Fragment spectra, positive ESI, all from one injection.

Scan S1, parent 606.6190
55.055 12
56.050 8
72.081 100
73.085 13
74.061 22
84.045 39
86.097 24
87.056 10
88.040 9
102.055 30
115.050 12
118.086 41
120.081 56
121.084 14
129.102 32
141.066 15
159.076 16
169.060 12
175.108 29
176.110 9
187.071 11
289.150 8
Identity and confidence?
Candidate ion formulas, none certain: C40H80NO2+ 0.52. If C40H80NO2+: fragment formulas: 120.081 C8H10N+, 118.086 C5H12NO2+, 102.055 C4H8NO2+, 88.040 C3H6NO2+, 86.097 C5H12N+, 84.045 C4H6NO+, 74.061 C3H8NO+, 72.081 C4H10N+, 56.050 C3H6N+, 55.055 C4H7+. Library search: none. RT = 216 s

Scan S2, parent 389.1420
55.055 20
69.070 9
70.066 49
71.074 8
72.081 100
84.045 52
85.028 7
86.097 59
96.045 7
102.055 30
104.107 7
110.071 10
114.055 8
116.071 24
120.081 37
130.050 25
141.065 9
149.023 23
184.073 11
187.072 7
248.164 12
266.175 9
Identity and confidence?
Low-mass fragments fit 130.050 C5H8NO3+, 116.071 C5H10NO2+, 104.107 C5H14NO+, 102.055 C4H8NO2+, 86.097 C5H12N+, 84.045 C4H6NO+, 72.081 C4H10N+, 70.066 C4H8N+, 69.070 C5H9+, 55.055 C4H7+. Possible markers: 84.045 (glutamate or glutamine fragment), 70.066 (proline immonium). No formula scored well. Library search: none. RT = 217 s

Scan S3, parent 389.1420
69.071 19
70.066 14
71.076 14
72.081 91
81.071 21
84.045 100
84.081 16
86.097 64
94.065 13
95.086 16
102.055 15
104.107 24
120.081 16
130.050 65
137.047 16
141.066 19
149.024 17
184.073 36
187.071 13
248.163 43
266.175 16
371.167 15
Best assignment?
Low-mass fragments fit 120.081 C8H10N+, 104.107 C5H14NO+, 102.055 C4H8NO2+, 95.086 C7H11+, 94.065 C6H8N+, 86.097 C5H12N+, 84.081 C5H10N+, 84.045 C4H6NO+, 81.071 C6H9+, 72.081 C4H10N+, 70.066 C4H8N+, 69.071 C5H9+. Possible markers: 120.081 (phenylalanine immonium), 104.107 (choline), 84.081 (lysine or pipecolate immonium). No formula scored well. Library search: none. RT = 220 s

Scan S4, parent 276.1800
55.019 16 (C3H3O+)
55.055 6 (C4H7+)
67.055 12 (C5H7+)
69.071 4 (C5H9+)
72.045 28 (C3H6NO+)
81.070 6 (C6H9+ (loss of C7H17NO5))
83.061 7
91.054 7 (C7H7+ (loss of C6H19NO5))
93.045 7
93.070 8 (C7H9+ (loss of C6H17NO5))
95.061 8
95.086 8 (C7H11+ (loss of C6H15NO5))
110.071 100
156.077 24
222.153 6
226.151 9
235.156 10 (C11H23O5+ (loss of C2H3N))
236.151 18 (C10H22NO5+ (loss of C3H4))
245.157 18
250.149 26
253.054 11
259.155 29 (C13H23O5+ (loss of NH3))
What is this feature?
C13H26NO5+; most likely C13H25NO5 as [M+H]+. No structure assigned. A better scan would help confirm this. Confidence 0.87. RT = 213 s

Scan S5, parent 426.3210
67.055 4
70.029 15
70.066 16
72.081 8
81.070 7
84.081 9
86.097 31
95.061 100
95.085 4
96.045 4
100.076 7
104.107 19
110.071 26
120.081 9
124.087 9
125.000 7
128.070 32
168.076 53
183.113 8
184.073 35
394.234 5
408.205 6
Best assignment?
Low-mass fragments fit 120.081 C8H10N+, 104.107 C5H14NO+, 95.061 C5H7N2+, 86.097 C5H12N+, 84.081 C5H10N+, 81.070 C6H9+, 72.081 C4H10N+, 70.066 C4H8N+, 70.029 C3H4NO+. Possible markers: 104.107 (choline), 70.066 (proline immonium). No formula scored well. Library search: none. RT = 215 s

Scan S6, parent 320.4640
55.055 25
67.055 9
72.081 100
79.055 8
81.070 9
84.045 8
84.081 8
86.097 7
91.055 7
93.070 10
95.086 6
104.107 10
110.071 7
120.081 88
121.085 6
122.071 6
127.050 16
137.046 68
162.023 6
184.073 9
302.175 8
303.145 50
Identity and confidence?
Low-mass fragments fit 120.081 C8H10N+, 104.107 C5H14NO+, 95.086 C7H11+, 93.070 C7H9+, 91.055 C7H7+, 86.097 C5H12N+, 84.081 C5H10N+, 84.045 C4H6NO+, 81.070 C6H9+, 79.055 C6H7+, 72.081 C4H10N+, 67.055 C5H7+, 55.055 C4H7+. Possible markers: 120.081 (phenylalanine immonium). No formula scored well. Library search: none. RT = 215 s

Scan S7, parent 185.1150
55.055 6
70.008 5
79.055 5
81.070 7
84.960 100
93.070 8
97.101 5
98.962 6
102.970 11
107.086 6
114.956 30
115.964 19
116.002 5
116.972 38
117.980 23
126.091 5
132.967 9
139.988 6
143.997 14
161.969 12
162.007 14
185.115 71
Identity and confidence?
Likely inorganic or metal-containing ion. A better scan would help confirm this. Confidence 0.78. RT = 218 s

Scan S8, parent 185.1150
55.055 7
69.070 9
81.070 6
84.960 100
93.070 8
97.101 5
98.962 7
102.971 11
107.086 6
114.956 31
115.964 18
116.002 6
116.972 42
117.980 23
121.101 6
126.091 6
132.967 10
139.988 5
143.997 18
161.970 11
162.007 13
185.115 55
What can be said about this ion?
Likely inorganic or metal-containing ion. A better scan would help confirm this. Confidence 0.78. RT = 220 s

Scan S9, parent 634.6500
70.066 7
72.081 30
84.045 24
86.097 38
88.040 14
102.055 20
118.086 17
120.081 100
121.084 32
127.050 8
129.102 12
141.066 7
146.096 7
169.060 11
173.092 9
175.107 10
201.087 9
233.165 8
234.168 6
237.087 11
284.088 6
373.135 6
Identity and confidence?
Low-mass fragments fit 118.086 C5H12NO2+, 102.055 C4H8NO2+, 88.040 C3H6NO2+, 86.097 C5H12N+, 84.045 C4H6NO+, 72.081 C4H10N+, 70.066 C4H8N+. Possible markers: 86.097 (leucine or isoleucine immonium), 84.045 (glutamate or glutamine fragment). No formula scored well. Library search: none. RT = 213 s

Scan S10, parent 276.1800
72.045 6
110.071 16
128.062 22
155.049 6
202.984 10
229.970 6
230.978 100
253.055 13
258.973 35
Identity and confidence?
Ion formula probably C13H26NO5+. The call may need more than this one scan. Much of the strong signal is not assigned to this ion. RT = 219 s

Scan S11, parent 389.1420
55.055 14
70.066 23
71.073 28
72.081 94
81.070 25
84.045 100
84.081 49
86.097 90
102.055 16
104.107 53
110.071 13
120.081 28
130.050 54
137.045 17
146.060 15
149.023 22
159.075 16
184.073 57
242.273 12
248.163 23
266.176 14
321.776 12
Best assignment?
Low-mass fragments fit 104.107 C5H14NO+, 102.055 C4H8NO2+, 86.097 C5H12N+, 84.081 C5H10N+, 84.045 C4H6NO+, 81.070 C6H9+, 72.081 C4H10N+, 70.066 C4H8N+, 55.055 C4H7+. Possible markers: 104.107 (choline), 84.081 (lysine or pipecolate immonium), 84.045 (glutamate or glutamine fragment). No formula scored well. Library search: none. RT = 218 s

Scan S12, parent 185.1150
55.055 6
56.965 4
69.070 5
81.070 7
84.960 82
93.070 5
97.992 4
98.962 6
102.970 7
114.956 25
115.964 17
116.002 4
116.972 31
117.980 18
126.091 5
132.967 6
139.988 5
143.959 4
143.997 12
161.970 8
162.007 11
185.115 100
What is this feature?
Likely inorganic or metal-containing ion. A better scan would help confirm this. Confidence 0.78. RT = 217 s

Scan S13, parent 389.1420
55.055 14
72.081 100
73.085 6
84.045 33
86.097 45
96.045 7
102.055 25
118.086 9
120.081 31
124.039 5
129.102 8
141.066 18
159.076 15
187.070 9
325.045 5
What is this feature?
Low-mass fragments fit 118.086 C5H12NO2+, 102.055 C4H8NO2+, 86.097 C5H12N+, 84.045 C4H6NO+, 72.081 C4H10N+, 55.055 C4H7+. Possible markers: 84.045 (glutamate or glutamine fragment). No formula scored well. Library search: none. RT = 214 s

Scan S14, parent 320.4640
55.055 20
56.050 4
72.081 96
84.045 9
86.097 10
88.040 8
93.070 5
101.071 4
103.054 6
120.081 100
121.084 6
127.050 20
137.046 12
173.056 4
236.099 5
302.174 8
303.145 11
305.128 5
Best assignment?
Low-mass fragments fit 103.054 C8H7+, 88.040 C3H6NO2+, 86.097 C5H12N+, 84.045 C4H6NO+, 72.081 C4H10N+, 55.055 C4H7+. No formula scored well. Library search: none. RT = 214 s

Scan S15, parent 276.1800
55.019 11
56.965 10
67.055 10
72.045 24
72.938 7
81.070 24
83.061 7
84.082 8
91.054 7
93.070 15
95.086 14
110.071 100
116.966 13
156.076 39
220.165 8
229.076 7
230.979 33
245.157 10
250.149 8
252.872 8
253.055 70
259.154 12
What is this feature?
Mass differences fit NH3 to 259.154. Low-mass fragments fit 95.086 C7H11+, 93.070 C7H9+, 91.054 C7H7+, 84.082 C5H10N+, 83.061 C4H7N2+, 81.070 C6H9+, 72.045 C3H6NO+, 67.055 C5H7+, 55.019 C3H3O+. No formula scored well. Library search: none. RT = 218 s

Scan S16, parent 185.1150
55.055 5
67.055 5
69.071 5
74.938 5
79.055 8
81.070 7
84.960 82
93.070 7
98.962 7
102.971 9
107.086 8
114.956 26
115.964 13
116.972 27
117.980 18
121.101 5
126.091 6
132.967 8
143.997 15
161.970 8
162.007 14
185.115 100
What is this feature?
Likely inorganic or metal-containing ion. A better scan would help confirm this. Confidence 0.78. RT = 212 s

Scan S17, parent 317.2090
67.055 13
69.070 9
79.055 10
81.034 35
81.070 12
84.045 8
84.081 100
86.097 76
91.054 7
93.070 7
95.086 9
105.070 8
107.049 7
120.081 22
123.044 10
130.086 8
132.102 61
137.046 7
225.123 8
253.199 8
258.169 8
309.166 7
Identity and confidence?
Low-mass fragments fit 95.086 C7H11+, 93.070 C7H9+, 86.097 C5H12N+, 84.081 C5H10N+, 84.045 C4H6NO+, 81.070 C6H9+, 79.055 C6H7+, 69.070 C5H9+, 67.055 C5H7+. Possible markers: 86.097 (leucine or isoleucine immonium), 84.081 (lysine or pipecolate immonium). No formula scored well. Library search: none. RT = 218 s

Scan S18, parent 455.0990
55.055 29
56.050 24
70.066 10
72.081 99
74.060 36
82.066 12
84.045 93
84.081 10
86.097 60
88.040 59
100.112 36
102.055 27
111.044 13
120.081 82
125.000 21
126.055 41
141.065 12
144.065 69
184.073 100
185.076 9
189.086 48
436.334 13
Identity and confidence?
Low-mass fragments fit 120.081 C8H10N+, 102.055 C4H8NO2+, 100.112 C6H14N+, 88.040 C3H6NO2+, 86.097 C5H12N+, 84.081 C5H10N+, 84.045 C4H6NO+, 82.066 C5H8N+, 74.060 C3H8NO+, 72.081 C4H10N+, 70.066 C4H8N+, 56.050 C3H6N+, 55.055 C4H7+. Possible markers: 120.081 (phenylalanine immonium), 84.045 (glutamate or glutamine fragment). No formula scored well. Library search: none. RT = 217 s

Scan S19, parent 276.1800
55.019 22 (C3H3O+)
55.055 6 (C4H7+)
67.055 11 (C5H7+)
72.045 39 (C3H6NO+)
79.055 6 (C6H7+ (loss of C7H19NO5))
81.070 8 (C6H9+ (loss of C7H17NO5))
83.061 8
91.054 8 (C7H7+ (loss of C6H19NO5))
93.045 6
93.070 6 (C7H9+ (loss of C6H17NO5))
95.061 9
110.071 100
114.061 5
122.071 6
156.077 28
210.087 5
236.152 23 (C10H22NO5+ (loss of C3H4))
241.143 5 (C13H21O4+ (loss of H2O + NH3))
245.157 35
250.149 41
259.154 40 (C13H23O5+ (loss of NH3))
268.159 14
Identity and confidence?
C13H26NO5+; most likely C13H25NO5 as [M+H]+. No structure assigned. A better scan would help confirm this. Confidence 0.87. RT = 215 s

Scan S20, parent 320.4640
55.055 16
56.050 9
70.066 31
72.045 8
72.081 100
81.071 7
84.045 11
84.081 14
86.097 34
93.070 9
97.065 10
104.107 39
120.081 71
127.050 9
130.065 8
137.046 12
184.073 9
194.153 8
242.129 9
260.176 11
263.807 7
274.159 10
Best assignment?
Low-mass fragments fit 104.107 C5H14NO+, 93.070 C7H9+, 86.097 C5H12N+, 84.081 C5H10N+, 84.045 C4H6NO+, 81.071 C6H9+, 72.081 C4H10N+, 72.045 C3H6NO+, 70.066 C4H8N+, 56.050 C3H6N+, 55.055 C4H7+. Possible markers: 104.107 (choline), 70.066 (proline immonium). No formula scored well. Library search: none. RT = 220 s

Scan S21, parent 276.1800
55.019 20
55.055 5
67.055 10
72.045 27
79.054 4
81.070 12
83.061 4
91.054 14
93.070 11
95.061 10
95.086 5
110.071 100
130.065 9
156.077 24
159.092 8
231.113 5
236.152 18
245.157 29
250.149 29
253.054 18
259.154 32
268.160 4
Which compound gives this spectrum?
Ion formula probably C13H26NO5+. The call may need more than this one scan. RT = 217 s

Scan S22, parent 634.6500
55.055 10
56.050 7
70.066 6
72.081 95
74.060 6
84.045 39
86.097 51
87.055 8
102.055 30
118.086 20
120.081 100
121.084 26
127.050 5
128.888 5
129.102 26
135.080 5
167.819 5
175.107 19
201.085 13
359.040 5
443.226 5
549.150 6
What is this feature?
Candidate ion formulas, none certain: C42H84NO2+ 0.50. If C42H84NO2+: assigned ions: 135.080 C9H11O+, 120.081 C8H10N+, 118.086 C5H12NO2+, 102.055 C4H8NO2+, 86.097 C5H12N+, 84.045 C4H6NO+, 74.060 C3H8NO+, 72.081 C4H10N+, 70.066 C4H8N+, 56.050 C3H6N+, 55.055 C4H7+. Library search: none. RT = 214 s

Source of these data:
Sample origin: Papio
Mass spectrometer: Q Exactive
Preparation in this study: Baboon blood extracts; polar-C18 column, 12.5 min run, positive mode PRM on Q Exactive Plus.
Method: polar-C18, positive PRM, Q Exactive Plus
Material: blood
Data set: Massive UTEP BB Pos PRM 04192019
